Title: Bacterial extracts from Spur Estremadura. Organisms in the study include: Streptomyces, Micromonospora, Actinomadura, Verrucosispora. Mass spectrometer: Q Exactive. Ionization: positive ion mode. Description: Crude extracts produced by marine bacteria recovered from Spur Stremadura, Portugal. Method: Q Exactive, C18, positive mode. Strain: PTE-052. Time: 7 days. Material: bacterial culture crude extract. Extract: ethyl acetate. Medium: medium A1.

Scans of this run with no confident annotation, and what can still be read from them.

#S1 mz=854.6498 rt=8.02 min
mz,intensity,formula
85.1017,78,C6H13+
127.1482,20,C9H19+
149.0233,100,C8H5O3+
167.0338,15,C8H7O4+
275.1639,7,C17H23O3+
293.1745,18,C17H25O4+
419.3151,17,C26H43O4+
Annotation: Tentative composition C52H88NO8+. Another ion of the same compound would help confirm this. Confidence 0.63.

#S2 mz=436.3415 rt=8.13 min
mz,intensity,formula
85.1016,59,C6H13+
127.1481,6,C9H19+
149.0232,100,C8H5O3+
167.0337,10,C8H7O4+
293.1743,4,C17H25O4+
Annotation: [M+NH4]+ of C26H42O4; probably Diisononyl phthalate, CC(C)CCCCCCOC(=O)c1ccccc1C(=O)OCCCCCCC(C)C or a near isomer. Likely class: Benzene and substituted derivatives. Confidence 0.75.
Structure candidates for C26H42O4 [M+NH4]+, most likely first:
  Diisononyl phthalate, CC(C)CCCCCCOC(=O)c1ccccc1C(=O)OCCCCCCC(C)C: 0.75
  Bis(3,5,5-trimethylhexyl) phthalate, CC(CCOC(=O)c1ccccc1C(=O)OCCC(C)CC(C)(C)C)CC(C)(C)C: 0.05
  not listed: 0.20

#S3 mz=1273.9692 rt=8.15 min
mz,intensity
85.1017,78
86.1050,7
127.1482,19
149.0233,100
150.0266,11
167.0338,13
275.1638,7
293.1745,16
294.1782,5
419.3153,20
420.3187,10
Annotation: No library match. Formula: undetermined. Small ions: 127.1482 C9H19+, 85.1017 C6H13+.

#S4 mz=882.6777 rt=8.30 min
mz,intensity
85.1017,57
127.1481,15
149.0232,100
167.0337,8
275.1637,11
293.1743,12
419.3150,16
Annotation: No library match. Formula: undetermined. Small ions: 127.1481 C9H19+, 85.1017 C6H13+.

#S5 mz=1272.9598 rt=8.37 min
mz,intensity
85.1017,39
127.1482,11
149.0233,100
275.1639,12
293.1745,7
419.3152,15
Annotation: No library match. Formula: undetermined. Small ions: 127.1482 C9H19+, 85.1017 C6H13+.

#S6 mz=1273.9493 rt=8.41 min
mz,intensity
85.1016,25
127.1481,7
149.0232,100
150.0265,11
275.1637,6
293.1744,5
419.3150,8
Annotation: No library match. Formula: undetermined. Small ions: 127.1481 C9H19+, 85.1016 C6H13+.

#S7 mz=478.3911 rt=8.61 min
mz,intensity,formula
85.1017,53,C6H13+
149.0233,100,C8H5O3+
167.0338,11,C8H7O4+
Annotation: C29H52NO4+; most likely C29H48O4 as [M+NH4]+. No structure assigned. Confidence 0.75.

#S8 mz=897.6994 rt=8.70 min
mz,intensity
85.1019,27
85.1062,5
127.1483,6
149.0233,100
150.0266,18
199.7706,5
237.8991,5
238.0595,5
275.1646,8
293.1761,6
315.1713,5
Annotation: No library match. Formula: undetermined. Small ions: 127.1483 C9H19+, 85.1019 C6H13+.

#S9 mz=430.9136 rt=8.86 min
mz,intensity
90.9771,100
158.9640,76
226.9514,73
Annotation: Reads as salt cluster ion (C6H6O12Na7+). Confidence 0.84.

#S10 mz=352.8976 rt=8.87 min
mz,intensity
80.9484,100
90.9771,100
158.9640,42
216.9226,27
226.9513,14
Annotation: Reads as inorganic or metal-containing ion. Confidence 0.80.

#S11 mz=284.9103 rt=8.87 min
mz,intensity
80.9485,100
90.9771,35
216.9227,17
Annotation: Reads as inorganic or metal-containing ion. Confidence 0.80.

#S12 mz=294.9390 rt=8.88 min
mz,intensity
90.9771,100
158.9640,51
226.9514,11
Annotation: Reads as inorganic or metal-containing ion. Confidence 0.80.

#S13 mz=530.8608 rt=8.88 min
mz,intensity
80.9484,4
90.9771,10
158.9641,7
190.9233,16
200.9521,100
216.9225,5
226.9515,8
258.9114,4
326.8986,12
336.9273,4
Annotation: Reads as inorganic or metal-containing ion. Confidence 0.80.

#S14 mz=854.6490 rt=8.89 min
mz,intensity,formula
85.1018,43,C6H13+
127.1480,12,C9H19+
149.0234,100,C8H5O3+
167.0334,4,C8H7O4+
174.9529,46,
200.9522,26,
242.9397,13,
275.1643,6,C17H23O3+
293.1739,7,C17H25O4+
310.9272,26,
378.9144,20,
419.3129,4,
446.9067,10,
514.8876,5,
Annotation: Tentative composition C52H88NO8+. Another ion of the same compound would help confirm this. Confidence 0.70.

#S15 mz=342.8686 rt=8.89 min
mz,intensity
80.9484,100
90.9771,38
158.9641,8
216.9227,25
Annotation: Reads as inorganic or metal-containing ion. Confidence 0.80.

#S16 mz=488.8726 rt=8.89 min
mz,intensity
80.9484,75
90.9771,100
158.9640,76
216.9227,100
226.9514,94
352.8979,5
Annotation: Reads as inorganic or metal-containing ion. Confidence 0.80.

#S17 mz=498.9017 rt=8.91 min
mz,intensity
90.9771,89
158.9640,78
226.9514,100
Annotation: Reads as salt cluster ion (C7H3O10F6Na6+). Confidence 0.96.

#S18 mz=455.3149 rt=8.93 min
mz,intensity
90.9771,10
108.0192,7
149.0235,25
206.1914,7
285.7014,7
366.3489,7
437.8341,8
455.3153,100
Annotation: Tentative composition C27H44NaO4+. Another ion of the same compound would help confirm this.

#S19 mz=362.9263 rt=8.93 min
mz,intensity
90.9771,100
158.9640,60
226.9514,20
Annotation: Reads as salt cluster ion (C5H5O10Na6+). Confidence 0.94.
